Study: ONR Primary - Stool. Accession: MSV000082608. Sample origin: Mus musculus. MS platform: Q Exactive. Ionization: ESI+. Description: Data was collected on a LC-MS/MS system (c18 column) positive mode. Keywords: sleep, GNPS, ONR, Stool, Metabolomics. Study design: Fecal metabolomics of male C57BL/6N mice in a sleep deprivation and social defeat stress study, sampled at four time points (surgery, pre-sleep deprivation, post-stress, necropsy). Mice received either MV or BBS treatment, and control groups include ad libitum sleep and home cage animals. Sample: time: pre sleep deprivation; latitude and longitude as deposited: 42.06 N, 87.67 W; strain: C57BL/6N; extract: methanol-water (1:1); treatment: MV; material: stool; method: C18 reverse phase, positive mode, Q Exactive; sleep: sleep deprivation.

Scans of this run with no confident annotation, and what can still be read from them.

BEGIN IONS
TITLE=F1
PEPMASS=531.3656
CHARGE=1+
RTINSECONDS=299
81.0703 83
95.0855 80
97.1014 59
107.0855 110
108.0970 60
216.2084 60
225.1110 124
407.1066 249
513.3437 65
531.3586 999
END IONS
By mass alone: 107.0855 C8H11+, 97.1014 C7H13+, 95.0855 C7H11+, 81.0703 C6H9+. No confident formula. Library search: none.

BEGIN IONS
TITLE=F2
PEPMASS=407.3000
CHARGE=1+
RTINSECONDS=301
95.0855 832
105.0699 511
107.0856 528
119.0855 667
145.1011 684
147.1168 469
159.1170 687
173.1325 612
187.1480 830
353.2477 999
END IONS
By mass alone: 173.1325 C13H17+, 159.1170 C12H15+, 147.1168 C11H15+, 145.1011 C11H13+, 119.0855 C9H11+, 107.0856 C8H11+, 105.0699 C8H9+, 95.0855 C7H11+. No confident formula. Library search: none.

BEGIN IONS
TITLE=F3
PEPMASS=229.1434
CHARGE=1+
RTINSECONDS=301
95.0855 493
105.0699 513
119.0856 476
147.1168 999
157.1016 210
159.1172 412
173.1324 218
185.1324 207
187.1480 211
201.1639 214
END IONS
By mass alone: 95.0855 C7H11+. No confident formula. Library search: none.

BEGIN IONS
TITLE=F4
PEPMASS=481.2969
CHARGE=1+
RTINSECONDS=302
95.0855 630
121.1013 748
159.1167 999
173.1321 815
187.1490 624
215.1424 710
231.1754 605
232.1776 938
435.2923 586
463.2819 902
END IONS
Mass differences fit CH2O2 to 435.2923. By mass alone: 173.1321 C13H17+, 159.1167 C12H15+, 121.1013 C9H13+, 95.0855 C7H11+. No confident formula. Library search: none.

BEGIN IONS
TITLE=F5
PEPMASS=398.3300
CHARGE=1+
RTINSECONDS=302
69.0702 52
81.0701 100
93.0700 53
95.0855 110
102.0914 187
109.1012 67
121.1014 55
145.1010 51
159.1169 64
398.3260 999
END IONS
By mass alone: 159.1169 C12H15+, 145.1010 C11H13+, 121.1014 C9H13+, 109.1012 C8H13+, 102.0914 C5H12NO+, 95.0855 C7H11+, 93.0700 C7H9+, 81.0701 C6H9+, 69.0702 C5H9+. No confident formula. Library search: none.

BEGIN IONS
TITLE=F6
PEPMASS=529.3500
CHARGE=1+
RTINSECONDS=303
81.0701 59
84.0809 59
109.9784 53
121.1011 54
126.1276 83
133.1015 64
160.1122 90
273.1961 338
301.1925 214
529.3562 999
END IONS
By mass alone: 160.1122 C11H14N+, 133.1015 C10H13+, 126.1276 C8H16N+, 121.1011 C9H13+, 84.0809 C5H10N+, 81.0701 C6H9+. No confident formula. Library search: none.

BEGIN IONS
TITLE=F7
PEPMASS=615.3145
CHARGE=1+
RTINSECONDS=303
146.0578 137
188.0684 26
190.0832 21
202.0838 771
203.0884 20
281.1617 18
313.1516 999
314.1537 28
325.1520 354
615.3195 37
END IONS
Likely Urobilinogen, CCC1=C(C)C(Cc2[nH]c(Cc3[nH]c(CC4NC(=O)C(C)=C4CC)c(C)c3CCC(=O)O)c(CCC(=O)O)c2C)NC1=O (C33H44N4O6, [M+Na]+). Likely class: Tetrapyrroles and derivatives. Confidence 0.74.
Peak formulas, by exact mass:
615.3195: C33H44N4NaO6+ (precursor)
202.0838: C10H13NNaO2+
146.0578: C7H9NNaO+
Chance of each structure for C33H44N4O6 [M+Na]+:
Urobilinogen, CCC1=C(C)C(Cc2[nH]c(Cc3[nH]c(CC4NC(=O)C(C)=C4CC)c(C)c3CCC(=O)O)c(CCC(=O)O)c2C)NC1=O: 74%
CCC1=C(C)C(Cc2[nH]c(Cc3[nH]c(CC4NC(=O)C(CC)=C4C)c(C)c3CCC(=O)O)c(CCC(=O)O)c2C)NC1=O: 8%
something else: 18%

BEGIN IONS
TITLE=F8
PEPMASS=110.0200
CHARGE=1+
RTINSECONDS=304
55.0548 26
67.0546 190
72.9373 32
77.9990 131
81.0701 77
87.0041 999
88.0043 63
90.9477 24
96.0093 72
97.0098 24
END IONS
No confident formula. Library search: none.

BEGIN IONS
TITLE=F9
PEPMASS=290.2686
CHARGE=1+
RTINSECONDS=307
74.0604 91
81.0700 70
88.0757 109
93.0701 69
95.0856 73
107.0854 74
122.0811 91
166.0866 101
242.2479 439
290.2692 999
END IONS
Tentative composition C16H36NO3+. Confidence 0.71.
Peak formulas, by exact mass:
290.2692: C16H36NO3+ (precursor)
242.2479: C15H32NO+ loss of CH4O2
122.0811: C4H12NO3+
107.0854: C8H11+
95.0856: C7H11+
93.0701: C7H9+
88.0757: C4H10NO+
81.0700: C6H9+
74.0604: C3H8NO+
Chance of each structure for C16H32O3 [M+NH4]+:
16-hydroxypalmitic acid, O=C(O)CCCCCCCCCCCCCCCO: 22%
hydroxyhexadecanoate, CCCCCCCCCCCCCCC(O)C(=O)O: 3%
something else: 75%

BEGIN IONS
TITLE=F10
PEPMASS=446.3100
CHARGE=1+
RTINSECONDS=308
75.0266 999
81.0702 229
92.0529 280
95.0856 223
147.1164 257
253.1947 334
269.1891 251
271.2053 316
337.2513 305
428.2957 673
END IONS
Tentative composition C27H44NO2S+. A better scan would help confirm this. Confidence 0.65.
Peak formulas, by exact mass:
337.2513: C24H33O+
271.2053: C19H27O+
269.1891: C19H25O+
253.1947: C19H25+
147.1164: C11H15+
95.0856: C7H11+
92.0529: C3H10NS+
81.0702: C6H9+
75.0266: C3H7S+
Chance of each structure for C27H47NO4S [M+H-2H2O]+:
CSCCNC(=O)CCC(C)C1CCC2C3C(O)CC4CC(O)CCC4(C)C3CC(O)C12C: 41%
something else: 59%

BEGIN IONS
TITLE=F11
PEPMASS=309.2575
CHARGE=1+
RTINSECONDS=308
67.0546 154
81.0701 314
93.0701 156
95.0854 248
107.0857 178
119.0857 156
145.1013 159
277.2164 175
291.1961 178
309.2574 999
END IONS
Tentative composition C23H33+. A better scan would help confirm this. Confidence 0.70.
Peak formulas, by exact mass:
309.2574: C23H33+ (precursor)
145.1013: C11H13+
119.0857: C9H11+
107.0857: C8H11+
95.0854: C7H11+
93.0701: C7H9+
81.0701: C6H9+
67.0546: C5H7+

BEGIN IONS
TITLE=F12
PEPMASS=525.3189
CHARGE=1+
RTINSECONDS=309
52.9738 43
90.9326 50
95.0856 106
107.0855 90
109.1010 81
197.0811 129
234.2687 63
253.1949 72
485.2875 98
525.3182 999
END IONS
Tentative composition C30H46NaO6+. A better scan would help confirm this. Confidence 0.77.
Peak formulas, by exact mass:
525.3182: C30H46NaO6+ (precursor)
253.1949: C19H25+
197.0811: C10H13O4+
109.1010: C8H13+
107.0855: C8H11+
95.0856: C7H11+

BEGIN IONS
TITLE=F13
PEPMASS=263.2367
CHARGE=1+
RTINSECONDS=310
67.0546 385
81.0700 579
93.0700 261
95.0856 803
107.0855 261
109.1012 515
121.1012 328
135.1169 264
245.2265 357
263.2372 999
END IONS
The ion is C18H31O+. Likely class: Fatty Acyls. Confidence 1.00.
Peak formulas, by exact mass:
263.2372: C18H31O+ (precursor)
245.2265: C18H29+ loss of H2O
135.1169: C10H15+
121.1012: C9H13+
109.1012: C8H13+
107.0855: C8H11+
95.0856: C7H11+
93.0700: C7H9+
81.0700: C6H9+
67.0546: C5H7+

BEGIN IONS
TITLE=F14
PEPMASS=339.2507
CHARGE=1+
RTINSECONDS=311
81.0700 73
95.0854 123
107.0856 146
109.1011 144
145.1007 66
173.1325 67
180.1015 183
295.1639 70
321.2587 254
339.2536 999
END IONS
By mass alone: 109.1011 C8H13+, 107.0856 C8H11+, 95.0854 C7H11+, 81.0700 C6H9+. No confident formula. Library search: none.

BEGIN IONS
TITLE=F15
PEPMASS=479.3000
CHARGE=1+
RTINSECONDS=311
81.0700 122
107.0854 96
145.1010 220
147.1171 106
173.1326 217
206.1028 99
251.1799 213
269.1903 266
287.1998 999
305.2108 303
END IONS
Likely formula C27H42O7 ([M+H]+, ion C27H43O7+). Likely class: Steroids and steroid derivatives. Confidence 0.86.
Peak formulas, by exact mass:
305.2108: C19H29O3+
287.1998: C19H27O2+
269.1903: C19H25O+
251.1799: C19H23+
173.1326: C13H17+
147.1171: C11H15+
145.1010: C11H13+
107.0854: C8H11+
81.0700: C6H9+
